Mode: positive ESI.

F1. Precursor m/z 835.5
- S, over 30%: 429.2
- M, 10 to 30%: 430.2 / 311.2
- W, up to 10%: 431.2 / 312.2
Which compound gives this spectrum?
Best ion formula, uncertain: C46H68NaO12+. (p = 0.86). It comes off at 3.3 min.

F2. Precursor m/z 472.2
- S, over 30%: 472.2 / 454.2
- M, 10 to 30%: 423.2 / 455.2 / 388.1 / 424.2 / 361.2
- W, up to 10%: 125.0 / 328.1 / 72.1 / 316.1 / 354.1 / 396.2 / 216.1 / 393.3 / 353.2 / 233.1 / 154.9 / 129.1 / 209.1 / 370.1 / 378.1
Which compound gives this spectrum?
Tentatively Yaequinolone J1, COc1ccc(C2(O)c3c(ccc4c3OC(C)(CCC=C(C)C)C=C4)NC(=O)C2OC)cc1 or a related isomer (C27H31NO5, [M+Na]+). This scan alone may not settle the call. (p = 0.52). It comes off at 3.9 min.
Chance of each structure for C27H31NO5 [M+Na]+: Yaequinolone J1, COc1ccc(C2(O)c3c(ccc4c3OC(C)(CCC=C(C)C)C=C4)NC(=O)C2OC)cc1, p=32%; COc1cccc(C2(O)c3c(ccc4c3OC(C)(CCC=C(C)C)C=C4)NC(=O)C2OC)c1, p=7%; other, p=61%

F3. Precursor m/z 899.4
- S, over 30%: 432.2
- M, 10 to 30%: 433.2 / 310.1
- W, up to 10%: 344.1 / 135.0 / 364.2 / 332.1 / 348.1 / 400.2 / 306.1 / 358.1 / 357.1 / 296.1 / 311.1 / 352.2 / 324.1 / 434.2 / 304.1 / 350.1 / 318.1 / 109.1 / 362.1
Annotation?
Best ion formula, uncertain: C54H63N2O10+. This ion alone may not settle the call. (p = 0.54). It comes off at 3.9 min.

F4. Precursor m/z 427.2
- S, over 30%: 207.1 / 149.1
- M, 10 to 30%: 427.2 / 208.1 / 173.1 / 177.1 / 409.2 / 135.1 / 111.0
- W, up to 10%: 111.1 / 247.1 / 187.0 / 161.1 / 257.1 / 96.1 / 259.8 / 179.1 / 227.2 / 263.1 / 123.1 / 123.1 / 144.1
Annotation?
Tentatively CCCCCc1cc2cc(O)cc(Oc3c(O)cc(O)cc3CCCCC)c2c(=O)o1 (C25H30O6, [M+H]+). This scan alone may not settle the call. (p = 0.53). It comes off at 3.8 min.
Chance of each structure for C25H30O6 [M+H]+: CCCCCc1cc2cc(O)cc(Oc3c(O)cc(O)cc3CCCCC)c2c(=O)o1, p=53%; other, p=47%

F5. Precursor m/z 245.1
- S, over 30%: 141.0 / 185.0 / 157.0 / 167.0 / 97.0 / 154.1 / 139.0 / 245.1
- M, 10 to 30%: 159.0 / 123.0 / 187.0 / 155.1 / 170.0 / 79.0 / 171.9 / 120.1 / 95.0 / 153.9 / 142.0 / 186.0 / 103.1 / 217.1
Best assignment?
Best ion formula, uncertain: C14H17N2O2+. This scan alone may not settle the call. It comes off at 2.3 min.

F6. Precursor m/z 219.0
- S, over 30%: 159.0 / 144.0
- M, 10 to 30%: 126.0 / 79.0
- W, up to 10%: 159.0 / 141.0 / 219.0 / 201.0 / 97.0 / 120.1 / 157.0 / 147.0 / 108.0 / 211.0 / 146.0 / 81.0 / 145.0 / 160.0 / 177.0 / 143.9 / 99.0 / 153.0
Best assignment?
Likely inorganic or metal-containing ion. This scan alone may not settle the call. (p = 0.59). It comes off at 2.3 min.

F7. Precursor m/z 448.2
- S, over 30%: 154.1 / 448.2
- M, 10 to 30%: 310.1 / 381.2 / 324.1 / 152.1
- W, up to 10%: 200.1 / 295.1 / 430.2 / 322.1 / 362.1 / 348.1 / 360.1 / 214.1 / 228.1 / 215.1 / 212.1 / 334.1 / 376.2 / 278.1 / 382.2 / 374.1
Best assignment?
Best ion formula, uncertain: C27H30NO5+. This scan alone may not settle the call. It comes off at 3.1 min.

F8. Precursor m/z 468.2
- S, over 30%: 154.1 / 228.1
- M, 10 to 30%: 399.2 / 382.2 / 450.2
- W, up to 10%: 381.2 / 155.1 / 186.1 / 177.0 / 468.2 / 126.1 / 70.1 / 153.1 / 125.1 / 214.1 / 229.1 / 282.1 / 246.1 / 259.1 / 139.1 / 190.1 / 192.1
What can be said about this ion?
Best ion formula, uncertain: C26H34N3O5+. (p = 0.80). It comes off at 2.8 min.

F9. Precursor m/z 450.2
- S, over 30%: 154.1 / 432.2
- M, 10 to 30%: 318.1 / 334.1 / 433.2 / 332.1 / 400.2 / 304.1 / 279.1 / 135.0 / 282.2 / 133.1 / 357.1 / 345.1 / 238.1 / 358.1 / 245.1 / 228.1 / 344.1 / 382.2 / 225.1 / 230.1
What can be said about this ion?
Best ion formula, uncertain: C27H32NO5+. This scan alone may not settle the call. (p = 0.83). It comes off at 3.6 min.
Chance of each structure for C27H31NO5 [M+H]+: Yaequinolone J1, COc1ccc(C2(O)c3c(ccc4c3OC(C)(CCC=C(C)C)C=C4)NC(=O)C2OC)cc1, p=32%; COc1cccc(C2(O)c3c(ccc4c3OC(C)(CCC=C(C)C)C=C4)NC(=O)C2OC)c1, p=10%; other, p=58%

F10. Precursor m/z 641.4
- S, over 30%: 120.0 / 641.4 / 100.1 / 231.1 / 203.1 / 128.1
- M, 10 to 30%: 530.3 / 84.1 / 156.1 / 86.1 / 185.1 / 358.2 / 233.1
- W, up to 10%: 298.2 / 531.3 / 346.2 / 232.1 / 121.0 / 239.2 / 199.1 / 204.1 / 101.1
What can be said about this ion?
Best ion formula, uncertain: C34H53N6O6+. (p = 0.58). It comes off at 3.7 min.
Chance of each structure for C34H52N6O6 [M+H]+: Similanamide, CC(C)CC1NC(=O)C(C)NC(=O)C(CC(C)C)N(C)C(=O)C2CCCCN2C(=O)c2ccccc2NC(=O)C(C(C)C)NC1=O, p=32%; CCC(C)C1NC(=O)C(C(C)C)NC(=O)C(C)NC(=O)C(CC(C)C)N(C)C(=O)C2CCCCN2C(=O)c2ccccc2NC1=O, p=7%; other, p=61%

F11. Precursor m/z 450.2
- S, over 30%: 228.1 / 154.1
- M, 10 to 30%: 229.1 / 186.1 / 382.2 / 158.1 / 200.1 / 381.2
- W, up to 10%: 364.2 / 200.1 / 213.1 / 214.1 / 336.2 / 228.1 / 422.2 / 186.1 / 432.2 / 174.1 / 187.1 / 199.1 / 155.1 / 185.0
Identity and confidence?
C26H32N3O4+; most likely C26H31N3O4 as [M+H]+. No structure assigned. (p = 0.89). It comes off at 2.8 min.

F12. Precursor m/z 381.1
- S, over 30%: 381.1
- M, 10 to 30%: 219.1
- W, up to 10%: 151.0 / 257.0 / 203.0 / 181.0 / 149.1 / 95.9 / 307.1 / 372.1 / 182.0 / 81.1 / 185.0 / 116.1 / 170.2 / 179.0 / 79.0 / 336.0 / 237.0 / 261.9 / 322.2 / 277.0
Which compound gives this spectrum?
Composition C16H22NaO9+; not identified further. This ion alone may not settle the call. It comes off at 2.4 min.

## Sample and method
Instrument: Maxis II HD Bruker q-TOF
Sample metadata: run type: standard
Dataset: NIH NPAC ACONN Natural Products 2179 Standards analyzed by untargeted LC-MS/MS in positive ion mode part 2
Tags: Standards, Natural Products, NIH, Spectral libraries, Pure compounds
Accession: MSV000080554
